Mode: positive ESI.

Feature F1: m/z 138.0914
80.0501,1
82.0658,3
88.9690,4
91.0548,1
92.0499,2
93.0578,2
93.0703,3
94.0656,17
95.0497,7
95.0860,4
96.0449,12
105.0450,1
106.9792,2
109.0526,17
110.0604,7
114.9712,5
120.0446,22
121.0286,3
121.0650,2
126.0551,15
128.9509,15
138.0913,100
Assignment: Losses from the precursor: C2H4 to 110.0604, C3H6 to 96.0449, HNCO to 95.0860, CH3NO to 93.0703. Main product ions: 96.0449 C5H6NO+, 94.0656 C6H8N+. C8H12NO+; most likely C8H11NO as [M+H]+. No structure assigned. Elutes at 3.9 min.

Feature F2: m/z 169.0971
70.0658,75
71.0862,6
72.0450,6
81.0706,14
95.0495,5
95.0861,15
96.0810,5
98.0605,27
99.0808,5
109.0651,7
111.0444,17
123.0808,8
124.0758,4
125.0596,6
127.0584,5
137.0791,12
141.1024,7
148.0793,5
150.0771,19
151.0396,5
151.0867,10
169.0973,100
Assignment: Losses from the precursor: H2O to 151.0867. Fragment formulas: 111.0444 C6H7O2+, 98.0605 C5H8NO+, 70.0658 C4H8N+. Tentatively Cyclo(-Ala-Pro), CC1N=C(O)C2CCCN2C1=O or a related isomer (C8H12N2O2, [M+H]+). Elutes at 3.9 min.
Structure candidates for C8H12N2O2 [M+H]+, most likely first: Cyclo(-Ala-Pro), CC1N=C(O)C2CCCN2C1=O, p=35%; other, p=65%

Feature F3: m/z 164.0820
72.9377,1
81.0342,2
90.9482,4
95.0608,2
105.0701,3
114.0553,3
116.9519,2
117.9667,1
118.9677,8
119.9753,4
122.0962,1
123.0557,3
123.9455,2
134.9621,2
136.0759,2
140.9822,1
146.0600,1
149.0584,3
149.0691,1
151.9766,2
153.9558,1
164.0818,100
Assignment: Small ions: 136.0759 C8H10NO+, 123.0557 C6H7N2O+, 105.0701 C8H9+. Formula: undetermined. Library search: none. Elutes at 4.0 min.

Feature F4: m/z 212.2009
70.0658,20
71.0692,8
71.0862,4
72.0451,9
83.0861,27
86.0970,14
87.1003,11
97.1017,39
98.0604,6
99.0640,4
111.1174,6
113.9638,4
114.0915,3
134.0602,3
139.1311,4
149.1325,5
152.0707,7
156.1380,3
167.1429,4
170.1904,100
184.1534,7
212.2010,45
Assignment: Losses from the precursor: C2H2O to 170.1904. Peaks explained: 170.1904 C11H24N+, 97.1017 C7H13+. C13H26NO+; most likely C13H25NO as [M+H]+. No structure assigned. Elutes at 4.0 min.

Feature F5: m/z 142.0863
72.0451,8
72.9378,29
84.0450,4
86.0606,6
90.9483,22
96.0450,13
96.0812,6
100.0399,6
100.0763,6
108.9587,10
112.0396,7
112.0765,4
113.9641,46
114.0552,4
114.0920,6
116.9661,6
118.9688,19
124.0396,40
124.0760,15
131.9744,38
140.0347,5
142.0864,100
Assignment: Losses from the precursor: H2O to 124.0760, C2H2O to 100.0763, CH2O2 to 96.0812, C2H6O to 96.0450. Fragments: 124.0760 C7H10NO+, 112.0396 C5H6NO2+, 96.0450 C5H6NO+, 72.0451 C3H6NO+. Best ion formula, uncertain: C7H12NO2+. Much of the strong signal is not assigned to this ion. Elutes at 4.0 min.

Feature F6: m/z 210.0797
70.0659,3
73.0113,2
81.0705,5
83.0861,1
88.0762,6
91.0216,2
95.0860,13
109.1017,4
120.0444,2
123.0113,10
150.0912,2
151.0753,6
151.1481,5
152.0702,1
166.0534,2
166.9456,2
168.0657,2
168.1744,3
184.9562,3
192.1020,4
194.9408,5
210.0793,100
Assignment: Likely 3[N-Morpholino]propane sulfonic acid, O=S(=O)(O)CCCN1CCOCC1 or a close isomer (C7H15NO4S, [M+H]+). Elutes at 4.0 min.
Structure candidates, most likely first: 3[N-Morpholino]propane sulfonic acid, O=S(=O)(O)CCCN1CCOCC1 as [M+H]+, p=24%; 3-[bis(2-hydroxyethyl)amino]propane-1-sulfonic acid, O=S(=O)(O)CCCN(CCO)CCO as [M+H-H2O]+, p=9%; other, p=67%

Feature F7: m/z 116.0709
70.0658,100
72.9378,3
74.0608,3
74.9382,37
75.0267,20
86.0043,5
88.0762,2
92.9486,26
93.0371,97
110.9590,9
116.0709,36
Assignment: Losses from the precursor: CH2O2 to 70.0658. C5H10NO2+; most likely C5H9NO2 as [M+H]+. No structure assigned. Much of the strong signal is not assigned to this ion. Elutes at 4.0 min.

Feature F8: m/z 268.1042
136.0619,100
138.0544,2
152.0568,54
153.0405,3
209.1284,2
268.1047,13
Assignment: Losses from the precursor: C5H8O4 to 136.0619. Main product ions: 152.0568 C5H6N5O+, 136.0619 C5H6N5+. Tentatively Adenosine, Nc1ncnc2c1ncn2C1OC(CO)C(O)C1O (C10H13N5O4, [M+H]+). Elutes at 4.0 min.
Structure candidates for C10H13N5O4 [M+H]+, most likely first: Adenosine, Nc1ncnc2c1ncn2C1OC(CO)C(O)C1O, p=67%; other, p=33%

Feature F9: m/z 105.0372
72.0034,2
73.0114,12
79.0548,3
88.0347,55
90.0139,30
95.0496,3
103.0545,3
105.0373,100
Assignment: Losses from the precursor: CH4O to 73.0114. C4H9OS+; most likely C4H8OS as [M+H]+. No structure assigned. Elutes at 4.1 min.

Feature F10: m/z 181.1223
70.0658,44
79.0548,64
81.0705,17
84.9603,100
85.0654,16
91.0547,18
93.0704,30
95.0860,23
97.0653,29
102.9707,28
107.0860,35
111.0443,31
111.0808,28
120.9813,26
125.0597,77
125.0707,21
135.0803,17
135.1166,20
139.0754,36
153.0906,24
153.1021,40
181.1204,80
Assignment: Losses from the precursor: C2H4 to 153.0906, C3H6 to 139.0754, CH2O2 to 135.1166, C4H8 to 125.0597. Small ions: 153.1021 C8H13N2O+, 125.0597 C7H9O2+, 79.0548 C6H7+. Formula: undetermined. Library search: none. Elutes at 4.1 min.

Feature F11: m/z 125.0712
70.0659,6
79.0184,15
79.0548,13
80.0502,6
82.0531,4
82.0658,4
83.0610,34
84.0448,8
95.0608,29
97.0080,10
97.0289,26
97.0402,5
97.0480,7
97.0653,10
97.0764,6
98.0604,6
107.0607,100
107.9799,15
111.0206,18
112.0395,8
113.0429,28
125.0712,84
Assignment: Losses from the precursor: H2O to 107.0607, CH2O to 95.0608, C2H2O to 83.0610. C6H9N2O+; most likely C6H8N2O as [M+H]+. No structure assigned. Elutes at 4.1 min.
Structure candidates for C6H8N2O [M+H]+, most likely first: 2-pyrazin-2-ylethanol, OCCc1cnccn1, p=49%; 3-(1H-imidazol-5-yl)prop-2-en-1-ol, OCC=Cc1cnc[nH]1, p=8%; other, p=43%

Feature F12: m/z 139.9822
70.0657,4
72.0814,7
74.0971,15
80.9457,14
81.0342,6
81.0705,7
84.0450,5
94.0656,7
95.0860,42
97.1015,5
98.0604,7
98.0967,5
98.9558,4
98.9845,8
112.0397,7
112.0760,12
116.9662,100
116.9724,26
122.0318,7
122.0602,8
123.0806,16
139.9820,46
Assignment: Formula: undetermined. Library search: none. Elutes at 4.1 min.

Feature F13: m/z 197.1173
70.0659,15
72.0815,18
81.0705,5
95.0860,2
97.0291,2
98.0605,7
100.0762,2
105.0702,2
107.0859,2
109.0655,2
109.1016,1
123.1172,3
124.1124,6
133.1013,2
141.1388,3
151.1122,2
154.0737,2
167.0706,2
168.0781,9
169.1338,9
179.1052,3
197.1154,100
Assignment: Losses from the precursor: CH2O2 to 151.1122, CH2O2 + H2O to 133.1013, C2H2O3 to 123.1172. Small ions: 124.1124 C8H14N+, 123.1172 C9H15+, 81.0705 C6H9+. Formula: undetermined. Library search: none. Elutes at 4.1 min.

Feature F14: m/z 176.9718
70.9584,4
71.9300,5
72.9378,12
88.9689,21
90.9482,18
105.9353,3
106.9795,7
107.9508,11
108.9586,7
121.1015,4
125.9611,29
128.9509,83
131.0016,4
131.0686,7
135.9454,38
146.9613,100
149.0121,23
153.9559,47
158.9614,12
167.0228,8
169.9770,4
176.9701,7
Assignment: Likely inorganic or metal-containing ion. Elutes at 4.1 min.

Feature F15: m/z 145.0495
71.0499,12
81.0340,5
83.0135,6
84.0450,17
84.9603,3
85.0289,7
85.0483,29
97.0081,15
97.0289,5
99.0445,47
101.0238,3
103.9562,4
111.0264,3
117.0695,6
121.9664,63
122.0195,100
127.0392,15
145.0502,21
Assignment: Losses from the precursor: H2O to 127.0392, CH2O2 to 99.0445, C2H2O3 to 71.0499. Fragment formulas: 127.0392 C6H7O3+, 99.0445 C5H7O2+. Composition C6H9O4+; not identified further. Much of the strong signal is not assigned to this ion. Elutes at 4.1 min.

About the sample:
Instrument: Q Exactive
Run details: medium: OBA agar; extract: ethyl acetate; run type: medium control
Title: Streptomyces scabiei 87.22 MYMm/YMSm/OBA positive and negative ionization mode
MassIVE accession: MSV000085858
